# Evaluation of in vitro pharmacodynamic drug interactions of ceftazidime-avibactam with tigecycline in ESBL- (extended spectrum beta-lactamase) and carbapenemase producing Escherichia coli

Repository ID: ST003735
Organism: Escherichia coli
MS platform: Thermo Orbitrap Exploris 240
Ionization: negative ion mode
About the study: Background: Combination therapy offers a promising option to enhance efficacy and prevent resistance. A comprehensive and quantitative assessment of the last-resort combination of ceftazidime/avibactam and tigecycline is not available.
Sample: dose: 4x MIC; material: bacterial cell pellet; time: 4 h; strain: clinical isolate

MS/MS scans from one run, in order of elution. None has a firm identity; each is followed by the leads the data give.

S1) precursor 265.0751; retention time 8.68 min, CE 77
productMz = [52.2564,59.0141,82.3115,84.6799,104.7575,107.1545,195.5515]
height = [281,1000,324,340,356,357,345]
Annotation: The ion is C10H17O6S-. This scan alone may not settle the call. Some main peaks are unassigned, so the spectrum may be mixed.

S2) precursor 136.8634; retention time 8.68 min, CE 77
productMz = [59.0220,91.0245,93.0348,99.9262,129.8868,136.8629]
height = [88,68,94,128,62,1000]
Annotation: Likely inorganic or metal-containing ion. This scan alone may not settle the call. (p = 0.78) The spectrum may be mixed.

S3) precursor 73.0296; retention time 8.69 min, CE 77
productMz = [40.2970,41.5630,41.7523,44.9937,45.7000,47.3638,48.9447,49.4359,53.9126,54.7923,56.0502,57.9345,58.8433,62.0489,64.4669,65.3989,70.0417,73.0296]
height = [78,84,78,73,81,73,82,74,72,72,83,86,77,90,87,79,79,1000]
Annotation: The ion is C3H5O2-.

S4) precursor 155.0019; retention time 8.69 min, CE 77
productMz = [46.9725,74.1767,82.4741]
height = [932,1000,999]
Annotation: Ion formula probably C3H7O5S-. This scan alone may not settle the call. Some main peaks are unassigned, so the spectrum may be mixed.

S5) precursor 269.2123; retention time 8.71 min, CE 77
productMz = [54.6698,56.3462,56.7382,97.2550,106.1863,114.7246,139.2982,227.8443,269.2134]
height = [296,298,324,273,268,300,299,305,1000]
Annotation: Ion formula probably C16H29O3-. This scan alone may not settle the call. Some main peaks are unassigned, so the spectrum may be mixed.

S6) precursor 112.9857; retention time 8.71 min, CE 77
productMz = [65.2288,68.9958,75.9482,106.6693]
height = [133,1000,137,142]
ion = ["","CF3-","",""]
Annotation: Ion C2F3O2-, likely [M-H]- of C2HF3O2; structure open. Class: Carboxylic acids and derivatives. This scan alone may not settle the call. (p = 0.92).
Possible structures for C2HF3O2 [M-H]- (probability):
Trifluoroacetic acid, O=C(O)C(F)(F)F, p=44%
2,2-difluoro-2-hydroxyacetyl fluoride, O=C(F)C(O)(F)F, p=10%
3,3,4-trifluorodioxetane, FC1OOC1(F)F, p=4%
other, p=42%

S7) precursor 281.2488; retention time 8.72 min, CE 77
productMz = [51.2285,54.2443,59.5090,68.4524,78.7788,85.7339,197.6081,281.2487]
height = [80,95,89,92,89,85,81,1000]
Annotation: The ion is C18H33O2-. This scan alone may not settle the call.

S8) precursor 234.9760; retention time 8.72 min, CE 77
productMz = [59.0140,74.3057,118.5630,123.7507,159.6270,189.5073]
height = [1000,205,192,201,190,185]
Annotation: Likely inorganic or metal-containing ion. This scan alone may not settle the call. (p = 0.78)
